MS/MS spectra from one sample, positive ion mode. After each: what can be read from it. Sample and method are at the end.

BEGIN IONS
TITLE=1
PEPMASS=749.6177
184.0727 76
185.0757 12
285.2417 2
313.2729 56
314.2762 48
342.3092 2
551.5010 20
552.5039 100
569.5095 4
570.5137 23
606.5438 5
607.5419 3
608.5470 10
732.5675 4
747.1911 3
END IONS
Fragment formulas: 313.2729 C19H37O3+, 184.0727 C5H15NO4P+. A weak lead: PC O-33:1, C41H82NO7P, [M+NH4]+. Retention time: 414 s.

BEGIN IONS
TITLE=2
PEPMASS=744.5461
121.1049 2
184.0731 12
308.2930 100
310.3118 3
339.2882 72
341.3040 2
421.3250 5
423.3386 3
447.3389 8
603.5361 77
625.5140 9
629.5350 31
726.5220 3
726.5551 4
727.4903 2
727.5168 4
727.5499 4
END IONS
Peaks explained: 603.5361 C39H71O4+, 339.2882 C21H39O3+, 308.2930 C20H38NO+, 184.0731 C5H15NO4P+. Likely the lipid PE 36:2 (C41H78NO8P, [M+H]+). Retention time: 515 s.

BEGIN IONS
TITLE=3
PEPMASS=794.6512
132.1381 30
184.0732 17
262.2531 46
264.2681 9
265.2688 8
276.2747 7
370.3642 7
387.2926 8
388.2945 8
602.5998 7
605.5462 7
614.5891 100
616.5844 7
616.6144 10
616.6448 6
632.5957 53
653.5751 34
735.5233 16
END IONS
Losses from the precursor: C6H12O6 to 614.5891. Fragment formulas: 653.5751 C40H77O6+, 632.5957 C41H78NO3+, 614.5891 C41H76NO2+, 264.2681 C18H34N+, 262.2531 C18H32N+, 132.1381 C7H18NO+. Ion C47H88NO8+, likely [M+H-H2O]+ of C47H89NO9; structure open. Retention time: 456 s.

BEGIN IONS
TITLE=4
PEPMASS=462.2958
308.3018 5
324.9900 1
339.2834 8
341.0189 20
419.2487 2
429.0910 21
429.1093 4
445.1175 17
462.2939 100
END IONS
Likely siloxane background ion. Retention time: 428 s.

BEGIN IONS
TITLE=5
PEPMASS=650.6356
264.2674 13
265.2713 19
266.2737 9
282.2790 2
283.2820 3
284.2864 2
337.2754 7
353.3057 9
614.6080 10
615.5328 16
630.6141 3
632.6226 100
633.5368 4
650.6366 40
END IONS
Best ion formula, uncertain: C42H82NO3+. The selected precursor is its M+2 isotope peak. Retention time: 472 s.

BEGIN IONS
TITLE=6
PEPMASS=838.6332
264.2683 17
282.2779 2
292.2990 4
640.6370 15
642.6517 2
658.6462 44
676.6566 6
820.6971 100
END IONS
Assigned ions: 676.6566 C44H86NO3+, 658.6462 C44H84NO2+, 640.6370 C44H82NO+, 264.2683 C18H34N+. Ion formula C48H89NO8P+; adduct and structure open. Retention time: 497 s.

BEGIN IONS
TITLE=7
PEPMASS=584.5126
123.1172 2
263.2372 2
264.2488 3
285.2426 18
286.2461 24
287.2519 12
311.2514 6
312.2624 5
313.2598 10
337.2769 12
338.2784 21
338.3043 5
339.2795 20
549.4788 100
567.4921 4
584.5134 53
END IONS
Losses from the precursor: H2O + NH3 to 549.4788. Tentative formulas, best first: C37H66N3O2+ (63% of fragment height). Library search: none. Retention time: 420 s.

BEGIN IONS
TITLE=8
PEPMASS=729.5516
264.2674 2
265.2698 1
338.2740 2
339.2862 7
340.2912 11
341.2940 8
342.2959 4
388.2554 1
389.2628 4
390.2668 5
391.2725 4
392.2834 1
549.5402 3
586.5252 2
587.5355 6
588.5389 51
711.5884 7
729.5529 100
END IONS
Best ion formula, uncertain: C40H78N2O7P+. Retention time: 413 s.

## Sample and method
Organism: Mus musculus
Enos background: +/+
Genotype: db/db
Health: diabetic
Material: sciatic nerve
Study: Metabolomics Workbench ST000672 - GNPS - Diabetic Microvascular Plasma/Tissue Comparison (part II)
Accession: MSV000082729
